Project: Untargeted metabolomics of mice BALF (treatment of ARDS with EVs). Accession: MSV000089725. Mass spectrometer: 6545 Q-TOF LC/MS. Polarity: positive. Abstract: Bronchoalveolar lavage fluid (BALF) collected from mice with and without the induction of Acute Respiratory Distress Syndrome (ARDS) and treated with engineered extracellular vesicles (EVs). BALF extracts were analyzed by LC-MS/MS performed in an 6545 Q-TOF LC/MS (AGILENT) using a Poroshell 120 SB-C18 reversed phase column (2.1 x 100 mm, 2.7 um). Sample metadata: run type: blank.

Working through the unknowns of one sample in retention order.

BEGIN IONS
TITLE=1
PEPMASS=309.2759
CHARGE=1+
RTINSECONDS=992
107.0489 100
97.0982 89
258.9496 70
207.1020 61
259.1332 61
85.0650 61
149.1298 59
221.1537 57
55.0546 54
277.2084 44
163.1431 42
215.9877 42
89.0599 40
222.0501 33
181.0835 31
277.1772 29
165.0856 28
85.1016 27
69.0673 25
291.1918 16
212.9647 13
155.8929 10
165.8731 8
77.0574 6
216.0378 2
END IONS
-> Formula: undetermined. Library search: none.

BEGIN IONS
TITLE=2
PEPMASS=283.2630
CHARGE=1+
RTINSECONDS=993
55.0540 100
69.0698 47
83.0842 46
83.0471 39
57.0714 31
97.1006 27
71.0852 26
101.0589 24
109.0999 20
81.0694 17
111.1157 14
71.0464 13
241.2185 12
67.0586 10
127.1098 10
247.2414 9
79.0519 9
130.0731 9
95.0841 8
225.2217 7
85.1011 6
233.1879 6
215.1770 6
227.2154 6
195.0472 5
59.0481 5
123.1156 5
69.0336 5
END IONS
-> Ion C18H35O2+, likely [M+H]+ of C18H34O2; structure open.
Peak assignments: 247.2414 = C18H31+ (2 H2O lost); 241.2185 = C15H29O2+ (C3H6 lost); 225.2217 = C15H29O+ (C3H6O lost); 111.1157 = C8H15+; 101.0589 = C5H9O2+; 97.1006 = C7H13+; 85.1011 = C6H13+; 81.0694 = C6H9+; 71.0852 = C5H11+; 69.0698 = C5H9+; 69.0336 = C4H5O+; 59.0481 = C3H7O+; 55.0540 = C4H7+
Candidates for C18H34O2 [M+H]+, with the chance of each: 6,10,14-trimethylpentadecane-2,4-dione, CC(=O)CC(=O)CC(C)CCCC(C)CCCC(C)C, p=7%; 6,10,13-trimethylpentadecane-2,4-dione, CCC(C)CCC(C)CCCC(C)CC(=O)CC(C)=O, p=4%; none of these, p=89%

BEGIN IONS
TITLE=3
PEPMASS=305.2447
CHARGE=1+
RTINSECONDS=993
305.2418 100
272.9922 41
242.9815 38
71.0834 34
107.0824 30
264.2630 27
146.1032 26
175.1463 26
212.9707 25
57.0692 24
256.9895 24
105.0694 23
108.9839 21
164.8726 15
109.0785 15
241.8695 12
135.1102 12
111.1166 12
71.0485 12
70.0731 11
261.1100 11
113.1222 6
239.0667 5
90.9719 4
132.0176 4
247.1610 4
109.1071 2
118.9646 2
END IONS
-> Formula: undetermined. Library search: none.

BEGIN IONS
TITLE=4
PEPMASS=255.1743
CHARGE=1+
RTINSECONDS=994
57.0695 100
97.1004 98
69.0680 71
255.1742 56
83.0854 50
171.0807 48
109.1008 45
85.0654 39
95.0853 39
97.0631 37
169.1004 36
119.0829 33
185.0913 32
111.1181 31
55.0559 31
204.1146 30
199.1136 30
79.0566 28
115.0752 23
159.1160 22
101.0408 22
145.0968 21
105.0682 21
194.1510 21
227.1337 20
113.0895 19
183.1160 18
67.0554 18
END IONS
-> Formula: undetermined. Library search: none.

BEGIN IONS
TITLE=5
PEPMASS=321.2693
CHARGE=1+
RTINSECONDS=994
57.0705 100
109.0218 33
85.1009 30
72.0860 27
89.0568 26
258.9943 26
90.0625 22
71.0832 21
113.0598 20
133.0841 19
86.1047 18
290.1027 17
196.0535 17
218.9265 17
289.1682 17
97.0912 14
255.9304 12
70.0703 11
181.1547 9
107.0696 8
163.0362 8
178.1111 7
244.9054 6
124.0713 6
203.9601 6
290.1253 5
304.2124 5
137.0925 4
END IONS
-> Formula: undetermined. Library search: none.

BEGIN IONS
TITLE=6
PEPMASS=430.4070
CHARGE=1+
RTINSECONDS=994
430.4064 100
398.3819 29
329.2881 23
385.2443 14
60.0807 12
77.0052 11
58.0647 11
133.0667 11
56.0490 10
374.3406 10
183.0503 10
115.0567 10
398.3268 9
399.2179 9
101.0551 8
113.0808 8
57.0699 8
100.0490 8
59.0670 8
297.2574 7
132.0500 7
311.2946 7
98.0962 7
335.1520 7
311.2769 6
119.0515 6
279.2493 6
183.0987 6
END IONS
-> Mass differences fit CH4O to 398.3819. Formula: undetermined. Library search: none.

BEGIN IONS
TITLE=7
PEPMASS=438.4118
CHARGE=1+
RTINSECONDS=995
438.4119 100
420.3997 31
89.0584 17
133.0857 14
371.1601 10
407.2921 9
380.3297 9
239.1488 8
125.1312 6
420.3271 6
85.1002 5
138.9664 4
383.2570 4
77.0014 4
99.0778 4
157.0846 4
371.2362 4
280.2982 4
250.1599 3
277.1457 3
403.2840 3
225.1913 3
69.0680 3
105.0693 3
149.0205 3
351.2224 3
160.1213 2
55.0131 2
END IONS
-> Mass differences fit H2O to 420.3997. Formula: undetermined. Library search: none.

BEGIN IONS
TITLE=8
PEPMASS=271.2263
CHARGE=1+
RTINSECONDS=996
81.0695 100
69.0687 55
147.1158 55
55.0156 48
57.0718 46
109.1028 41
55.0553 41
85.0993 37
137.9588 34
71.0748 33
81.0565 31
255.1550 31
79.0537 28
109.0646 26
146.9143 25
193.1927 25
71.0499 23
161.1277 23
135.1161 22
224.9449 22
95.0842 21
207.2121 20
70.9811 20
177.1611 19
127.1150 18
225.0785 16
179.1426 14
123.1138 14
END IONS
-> Tentative composition C16H31O3+. Some main peaks are unassigned, so the spectrum may be mixed.

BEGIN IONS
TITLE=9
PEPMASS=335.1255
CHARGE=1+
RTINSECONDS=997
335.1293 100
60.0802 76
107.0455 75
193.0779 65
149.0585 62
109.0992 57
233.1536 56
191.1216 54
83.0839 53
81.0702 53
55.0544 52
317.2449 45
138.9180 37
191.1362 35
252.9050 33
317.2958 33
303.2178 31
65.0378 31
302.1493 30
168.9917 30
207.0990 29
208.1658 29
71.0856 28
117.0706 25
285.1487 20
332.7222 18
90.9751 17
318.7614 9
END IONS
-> Ion formula C19H20NaO4+; adduct and structure open. This ion alone may not settle the call.

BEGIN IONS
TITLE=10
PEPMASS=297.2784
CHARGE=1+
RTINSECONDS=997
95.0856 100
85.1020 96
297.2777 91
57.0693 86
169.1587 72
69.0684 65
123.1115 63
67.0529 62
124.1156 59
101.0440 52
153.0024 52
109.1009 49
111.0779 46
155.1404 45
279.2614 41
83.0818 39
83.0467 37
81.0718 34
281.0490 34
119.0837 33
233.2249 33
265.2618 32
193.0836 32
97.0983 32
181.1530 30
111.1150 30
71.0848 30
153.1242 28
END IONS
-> Probably FA 19:1, C19H36O2, as [M+H]+. Some main peaks are unassigned, so the spectrum may be mixed.

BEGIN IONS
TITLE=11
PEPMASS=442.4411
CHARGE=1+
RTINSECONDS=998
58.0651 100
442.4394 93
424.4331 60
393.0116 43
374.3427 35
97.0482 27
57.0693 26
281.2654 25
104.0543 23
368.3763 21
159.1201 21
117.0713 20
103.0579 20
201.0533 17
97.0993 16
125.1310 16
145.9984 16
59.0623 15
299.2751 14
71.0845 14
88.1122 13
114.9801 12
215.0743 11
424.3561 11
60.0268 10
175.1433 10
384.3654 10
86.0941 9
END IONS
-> Formula: undetermined. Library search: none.

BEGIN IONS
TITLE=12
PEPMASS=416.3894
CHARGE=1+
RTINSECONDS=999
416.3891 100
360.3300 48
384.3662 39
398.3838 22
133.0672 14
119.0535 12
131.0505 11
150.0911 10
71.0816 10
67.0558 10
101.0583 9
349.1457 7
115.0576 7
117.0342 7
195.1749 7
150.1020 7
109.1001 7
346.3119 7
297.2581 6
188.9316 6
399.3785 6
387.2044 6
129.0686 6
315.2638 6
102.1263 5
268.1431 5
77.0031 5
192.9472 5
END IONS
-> Tentative composition C28H50NO+.

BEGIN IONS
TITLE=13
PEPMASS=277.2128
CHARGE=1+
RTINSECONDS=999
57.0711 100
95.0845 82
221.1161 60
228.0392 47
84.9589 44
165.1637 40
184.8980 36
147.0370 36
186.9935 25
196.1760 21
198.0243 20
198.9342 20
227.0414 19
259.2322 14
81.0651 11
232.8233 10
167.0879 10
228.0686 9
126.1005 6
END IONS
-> Formula: undetermined. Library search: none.

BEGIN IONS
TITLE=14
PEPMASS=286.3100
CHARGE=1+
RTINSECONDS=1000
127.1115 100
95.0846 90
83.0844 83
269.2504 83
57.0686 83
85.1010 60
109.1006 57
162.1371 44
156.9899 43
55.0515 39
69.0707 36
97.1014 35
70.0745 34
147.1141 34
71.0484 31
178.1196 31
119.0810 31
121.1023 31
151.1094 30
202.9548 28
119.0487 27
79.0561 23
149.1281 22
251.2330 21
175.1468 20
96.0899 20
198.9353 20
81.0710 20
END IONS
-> Formula: undetermined. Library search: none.

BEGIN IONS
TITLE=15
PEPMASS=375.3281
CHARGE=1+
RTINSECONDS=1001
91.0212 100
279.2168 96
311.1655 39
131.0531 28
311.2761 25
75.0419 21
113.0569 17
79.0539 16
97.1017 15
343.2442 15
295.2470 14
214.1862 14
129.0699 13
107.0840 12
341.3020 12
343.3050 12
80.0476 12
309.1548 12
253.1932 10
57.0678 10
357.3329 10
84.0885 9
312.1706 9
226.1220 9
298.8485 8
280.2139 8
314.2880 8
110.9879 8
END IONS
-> Formula: undetermined. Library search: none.

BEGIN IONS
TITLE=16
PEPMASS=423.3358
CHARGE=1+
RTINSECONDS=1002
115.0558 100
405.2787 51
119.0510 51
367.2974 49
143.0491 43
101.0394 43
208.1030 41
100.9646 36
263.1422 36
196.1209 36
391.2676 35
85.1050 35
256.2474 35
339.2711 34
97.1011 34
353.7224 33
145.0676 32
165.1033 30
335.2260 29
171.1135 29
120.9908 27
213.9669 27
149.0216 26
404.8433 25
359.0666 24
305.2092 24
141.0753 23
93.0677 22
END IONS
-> Formula: undetermined. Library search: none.

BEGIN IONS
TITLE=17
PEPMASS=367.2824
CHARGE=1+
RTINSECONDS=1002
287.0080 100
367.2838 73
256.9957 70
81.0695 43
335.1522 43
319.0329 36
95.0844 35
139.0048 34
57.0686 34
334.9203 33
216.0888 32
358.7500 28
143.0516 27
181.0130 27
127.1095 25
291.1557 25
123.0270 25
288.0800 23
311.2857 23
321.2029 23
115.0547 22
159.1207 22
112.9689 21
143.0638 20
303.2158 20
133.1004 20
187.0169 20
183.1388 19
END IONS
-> Formula: undetermined. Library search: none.

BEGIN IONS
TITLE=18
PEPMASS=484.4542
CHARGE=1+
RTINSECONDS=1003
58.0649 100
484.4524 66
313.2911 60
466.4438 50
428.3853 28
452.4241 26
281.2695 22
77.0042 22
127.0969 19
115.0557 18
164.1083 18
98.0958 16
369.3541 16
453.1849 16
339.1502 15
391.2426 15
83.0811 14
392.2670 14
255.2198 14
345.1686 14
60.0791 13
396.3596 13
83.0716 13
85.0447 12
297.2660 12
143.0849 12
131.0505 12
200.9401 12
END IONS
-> Tentative composition C33H58NO+.

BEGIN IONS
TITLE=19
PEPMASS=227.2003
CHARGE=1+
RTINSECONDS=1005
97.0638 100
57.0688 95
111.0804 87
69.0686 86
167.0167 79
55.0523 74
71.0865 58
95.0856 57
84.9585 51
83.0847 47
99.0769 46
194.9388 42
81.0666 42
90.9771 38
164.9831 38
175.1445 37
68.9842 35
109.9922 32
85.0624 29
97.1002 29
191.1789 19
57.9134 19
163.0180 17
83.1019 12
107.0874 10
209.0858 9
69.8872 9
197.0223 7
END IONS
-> Ion formula C14H27O2+; adduct and structure open.
